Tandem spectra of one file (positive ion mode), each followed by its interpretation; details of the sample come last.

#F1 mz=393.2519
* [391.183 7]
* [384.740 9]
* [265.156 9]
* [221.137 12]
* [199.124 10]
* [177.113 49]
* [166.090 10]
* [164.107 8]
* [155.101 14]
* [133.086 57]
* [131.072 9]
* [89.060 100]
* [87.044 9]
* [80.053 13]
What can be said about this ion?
Low-mass fragments fit 164.107 C10H14NO+, 89.060 C4H9O2+, 87.044 C4H7O2+. Formula: undetermined. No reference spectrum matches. Retention time: 3.3 min.

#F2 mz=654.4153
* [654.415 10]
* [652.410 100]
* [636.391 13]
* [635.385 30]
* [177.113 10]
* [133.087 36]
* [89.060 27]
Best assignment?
Tentatively HO-PEG14-OH, OCCOCCOCCOCCOCCOCCOCCOCCOCCOCCOCCOCCOCCOCCO (C28H58O15, [M+NH4]+). What was isolated is the M+2 isotope of that ion. Retention time: 3.1 min.

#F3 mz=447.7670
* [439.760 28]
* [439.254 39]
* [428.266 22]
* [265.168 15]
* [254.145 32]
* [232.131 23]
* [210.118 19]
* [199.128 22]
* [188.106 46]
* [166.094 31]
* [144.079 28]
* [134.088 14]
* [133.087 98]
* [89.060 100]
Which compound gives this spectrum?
Low-mass fragments fit 89.060 C4H9O2+. Formula: undetermined. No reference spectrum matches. Retention time: 3.4 min.

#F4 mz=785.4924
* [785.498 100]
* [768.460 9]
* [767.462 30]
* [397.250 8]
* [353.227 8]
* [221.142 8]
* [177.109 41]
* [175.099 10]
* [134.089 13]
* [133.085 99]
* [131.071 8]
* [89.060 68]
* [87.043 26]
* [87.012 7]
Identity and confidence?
Likely HO-PEG17-OH, OCCOCCOCCOCCOCCOCCOCCOCCOCCOCCOCCOCCOCCOCCOCCOCCOCCO (C34H70O18, [M+NH4]+). What was isolated is the M+1 isotope of that ion. Retention time: 3.3 min.

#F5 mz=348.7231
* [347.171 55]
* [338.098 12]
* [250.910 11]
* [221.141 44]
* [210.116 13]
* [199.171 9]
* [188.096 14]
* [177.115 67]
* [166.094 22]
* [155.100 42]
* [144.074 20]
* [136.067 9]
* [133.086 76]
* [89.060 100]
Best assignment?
Low-mass fragments fit 89.060 C4H9O2+. Formula: undetermined. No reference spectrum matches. Retention time: 3.2 min.

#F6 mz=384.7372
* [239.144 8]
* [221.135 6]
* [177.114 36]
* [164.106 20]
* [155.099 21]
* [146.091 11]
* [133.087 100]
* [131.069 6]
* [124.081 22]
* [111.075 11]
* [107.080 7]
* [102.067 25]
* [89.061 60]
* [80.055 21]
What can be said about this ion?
Low-mass fragments fit 146.091 C5H12N3O2+, 89.061 C4H9O2+. Formula: undetermined. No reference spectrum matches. Retention time: 3.3 min.

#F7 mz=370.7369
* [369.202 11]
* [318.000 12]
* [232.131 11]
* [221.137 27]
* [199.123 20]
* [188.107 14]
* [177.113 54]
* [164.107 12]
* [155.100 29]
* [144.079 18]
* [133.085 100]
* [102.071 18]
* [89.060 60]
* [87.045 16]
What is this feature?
Low-mass fragments fit 89.060 C4H9O2+, 87.045 C4H7O2+. Formula: undetermined. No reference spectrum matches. Retention time: 3.3 min.

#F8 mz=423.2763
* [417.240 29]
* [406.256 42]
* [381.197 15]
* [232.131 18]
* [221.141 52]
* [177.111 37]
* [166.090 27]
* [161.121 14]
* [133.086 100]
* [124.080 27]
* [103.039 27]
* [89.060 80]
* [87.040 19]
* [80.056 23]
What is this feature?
Low-mass fragments fit 103.039 C4H7O3+, 89.060 C4H9O2+. Formula: undetermined. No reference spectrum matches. Retention time: 3.4 min.

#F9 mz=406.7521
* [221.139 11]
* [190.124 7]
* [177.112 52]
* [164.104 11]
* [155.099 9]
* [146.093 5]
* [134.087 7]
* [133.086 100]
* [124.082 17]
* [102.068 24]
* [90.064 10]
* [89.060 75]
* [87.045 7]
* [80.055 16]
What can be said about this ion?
Low-mass fragments fit 89.060 C4H9O2+, 87.045 C4H7O2+. Formula: undetermined. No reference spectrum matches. Retention time: 3.3 min.

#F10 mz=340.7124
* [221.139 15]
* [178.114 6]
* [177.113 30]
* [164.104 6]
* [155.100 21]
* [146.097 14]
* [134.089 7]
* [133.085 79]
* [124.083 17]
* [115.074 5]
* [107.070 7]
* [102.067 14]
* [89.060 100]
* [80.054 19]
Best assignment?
Low-mass fragments fit 107.070 C4H11O3+, 89.060 C4H9O2+. Formula: undetermined. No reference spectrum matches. Retention time: 3.2 min.

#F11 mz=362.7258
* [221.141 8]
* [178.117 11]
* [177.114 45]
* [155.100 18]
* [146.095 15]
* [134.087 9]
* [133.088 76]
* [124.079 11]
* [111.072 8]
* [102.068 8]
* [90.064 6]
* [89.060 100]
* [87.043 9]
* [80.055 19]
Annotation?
Low-mass fragments fit 89.060 C4H9O2+, 87.043 C4H7O2+. Formula: undetermined. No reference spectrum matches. Retention time: 3.2 min.

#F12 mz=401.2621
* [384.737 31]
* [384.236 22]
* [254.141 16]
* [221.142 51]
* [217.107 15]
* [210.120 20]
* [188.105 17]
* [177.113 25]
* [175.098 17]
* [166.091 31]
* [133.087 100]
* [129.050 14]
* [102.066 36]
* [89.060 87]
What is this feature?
Best ion formula, uncertain: C20H37N2O6+. A better scan would help confirm this. Retention time: 3.3 min.

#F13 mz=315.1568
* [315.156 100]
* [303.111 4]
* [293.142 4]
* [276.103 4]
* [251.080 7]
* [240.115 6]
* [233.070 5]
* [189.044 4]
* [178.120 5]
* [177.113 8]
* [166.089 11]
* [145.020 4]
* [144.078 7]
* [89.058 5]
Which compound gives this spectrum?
Best ion formula, uncertain: C19H23O4+. A better scan would help confirm this. Retention time: 3.1 min.

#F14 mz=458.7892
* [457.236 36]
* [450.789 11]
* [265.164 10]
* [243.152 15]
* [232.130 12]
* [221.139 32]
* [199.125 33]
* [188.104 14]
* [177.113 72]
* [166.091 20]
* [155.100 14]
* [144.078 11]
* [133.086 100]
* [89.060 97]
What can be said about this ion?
Low-mass fragments fit 89.060 C4H9O2+. Formula: undetermined. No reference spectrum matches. Retention time: 3.4 min.

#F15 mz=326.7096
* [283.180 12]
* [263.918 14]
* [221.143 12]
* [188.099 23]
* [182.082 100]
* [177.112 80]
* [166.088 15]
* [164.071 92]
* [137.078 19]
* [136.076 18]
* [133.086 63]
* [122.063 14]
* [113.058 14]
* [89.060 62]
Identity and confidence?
Low-mass fragments fit 89.060 C4H9O2+. Formula: undetermined. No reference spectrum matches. Retention time: 3.1 min.

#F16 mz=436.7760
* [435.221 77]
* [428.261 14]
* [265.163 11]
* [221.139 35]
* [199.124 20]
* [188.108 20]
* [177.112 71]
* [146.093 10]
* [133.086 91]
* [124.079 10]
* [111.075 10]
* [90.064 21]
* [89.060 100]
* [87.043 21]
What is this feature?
Low-mass fragments fit 89.060 C4H9O2+, 87.043 C4H7O2+. Formula: undetermined. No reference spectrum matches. Retention time: 3.4 min.

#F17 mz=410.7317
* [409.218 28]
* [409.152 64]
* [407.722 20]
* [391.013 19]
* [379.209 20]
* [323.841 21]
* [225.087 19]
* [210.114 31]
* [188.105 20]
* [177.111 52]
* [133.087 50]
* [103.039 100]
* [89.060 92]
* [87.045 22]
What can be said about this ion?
Low-mass fragments fit 103.039 C4H7O3+, 89.060 C4H9O2+, 87.045 C4H7O2+. Formula: undetermined. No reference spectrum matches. Retention time: 3.3 min.

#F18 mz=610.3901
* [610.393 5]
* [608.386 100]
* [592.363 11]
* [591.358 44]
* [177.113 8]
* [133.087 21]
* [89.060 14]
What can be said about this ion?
Low-mass fragments fit 89.060 C4H9O2+. Formula: undetermined. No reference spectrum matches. Retention time: 3.0 min.

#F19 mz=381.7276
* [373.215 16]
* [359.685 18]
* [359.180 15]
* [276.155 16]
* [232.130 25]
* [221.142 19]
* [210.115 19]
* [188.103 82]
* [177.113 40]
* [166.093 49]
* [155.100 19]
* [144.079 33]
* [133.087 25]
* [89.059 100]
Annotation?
Low-mass fragments fit 89.059 C4H9O2+. Formula: undetermined. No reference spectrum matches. Retention time: 3.3 min.

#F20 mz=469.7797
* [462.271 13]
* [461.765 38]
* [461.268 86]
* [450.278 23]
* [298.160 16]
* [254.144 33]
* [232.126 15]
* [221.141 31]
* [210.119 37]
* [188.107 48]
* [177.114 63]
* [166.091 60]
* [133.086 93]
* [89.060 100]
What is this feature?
Low-mass fragments fit 89.060 C4H9O2+. Formula: undetermined. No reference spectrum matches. Retention time: 3.4 min.

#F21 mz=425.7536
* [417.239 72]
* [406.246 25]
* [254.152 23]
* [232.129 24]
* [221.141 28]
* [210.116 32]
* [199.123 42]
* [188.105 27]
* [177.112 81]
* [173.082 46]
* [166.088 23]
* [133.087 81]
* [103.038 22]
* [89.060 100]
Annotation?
Low-mass fragments fit 103.038 C4H7O3+, 89.060 C4H9O2+. Formula: undetermined. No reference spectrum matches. Retention time: 3.4 min.

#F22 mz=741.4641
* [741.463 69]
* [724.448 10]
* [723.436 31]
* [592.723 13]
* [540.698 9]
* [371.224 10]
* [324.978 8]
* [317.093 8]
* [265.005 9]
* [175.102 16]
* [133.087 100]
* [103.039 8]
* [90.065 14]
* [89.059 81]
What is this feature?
Low-mass fragments fit 103.039 C4H7O3+, 89.059 C4H9O2+. Formula: undetermined. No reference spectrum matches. Retention time: 3.3 min.

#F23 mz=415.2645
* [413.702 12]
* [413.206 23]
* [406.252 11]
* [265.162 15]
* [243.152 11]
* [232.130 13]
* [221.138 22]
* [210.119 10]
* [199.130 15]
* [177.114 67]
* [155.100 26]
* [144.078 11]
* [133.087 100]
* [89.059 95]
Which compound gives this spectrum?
Low-mass fragments fit 89.059 C4H9O2+. Formula: undetermined. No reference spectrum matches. Retention time: 3.3 min.

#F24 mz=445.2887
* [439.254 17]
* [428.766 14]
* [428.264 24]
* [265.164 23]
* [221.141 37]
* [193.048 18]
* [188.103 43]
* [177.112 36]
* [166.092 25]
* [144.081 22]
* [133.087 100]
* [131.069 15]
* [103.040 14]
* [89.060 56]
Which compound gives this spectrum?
Low-mass fragments fit 144.081 C10H10N+, 103.040 C4H7O3+, 89.060 C4H9O2+. Formula: undetermined. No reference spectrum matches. Retention time: 3.4 min.

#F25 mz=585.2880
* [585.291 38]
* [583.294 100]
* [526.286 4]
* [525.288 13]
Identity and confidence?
Best ion formula, uncertain: C24H50KO13+. A better scan would help confirm this. Some main peaks are unassigned, so the spectrum may be mixed. Retention time: 3.0 min.

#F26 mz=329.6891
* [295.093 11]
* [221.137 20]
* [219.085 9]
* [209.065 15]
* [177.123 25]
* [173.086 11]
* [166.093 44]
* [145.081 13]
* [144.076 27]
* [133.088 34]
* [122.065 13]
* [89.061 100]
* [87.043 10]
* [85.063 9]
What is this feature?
Low-mass fragments fit 89.061 C4H9O2+, 87.043 C4H7O2+. Formula: undetermined. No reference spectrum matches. Retention time: 3.1 min.

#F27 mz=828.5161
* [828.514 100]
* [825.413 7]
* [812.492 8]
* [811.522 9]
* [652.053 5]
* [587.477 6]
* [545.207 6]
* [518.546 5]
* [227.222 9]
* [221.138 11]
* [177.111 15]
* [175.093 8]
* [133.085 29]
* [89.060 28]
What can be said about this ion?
Best ion formula, uncertain: C36H78NO19+. Retention time: 3.3 min.

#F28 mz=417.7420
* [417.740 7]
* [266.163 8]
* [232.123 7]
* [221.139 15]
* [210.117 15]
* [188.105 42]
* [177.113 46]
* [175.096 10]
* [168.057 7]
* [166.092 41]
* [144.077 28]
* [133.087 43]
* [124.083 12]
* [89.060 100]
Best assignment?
Low-mass fragments fit 89.060 C4H9O2+. Formula: undetermined. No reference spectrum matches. Retention time: 3.3 min.

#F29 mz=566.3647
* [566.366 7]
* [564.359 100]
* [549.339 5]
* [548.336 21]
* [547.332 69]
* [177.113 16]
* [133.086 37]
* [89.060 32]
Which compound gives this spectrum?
Low-mass fragments fit 89.060 C4H9O2+. Formula: undetermined. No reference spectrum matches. Retention time: 2.9 min.

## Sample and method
Species: Homo sapiens
Instrument: maXis
Study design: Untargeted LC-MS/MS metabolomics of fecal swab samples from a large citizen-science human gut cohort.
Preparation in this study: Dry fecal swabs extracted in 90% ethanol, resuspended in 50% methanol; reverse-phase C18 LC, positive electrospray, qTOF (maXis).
Material: feces
Extract: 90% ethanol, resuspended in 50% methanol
Clinical group: unhealthy (not otherwise specified)
Dataset: AmericanGut3K dataset
Tags: Fecal
Repository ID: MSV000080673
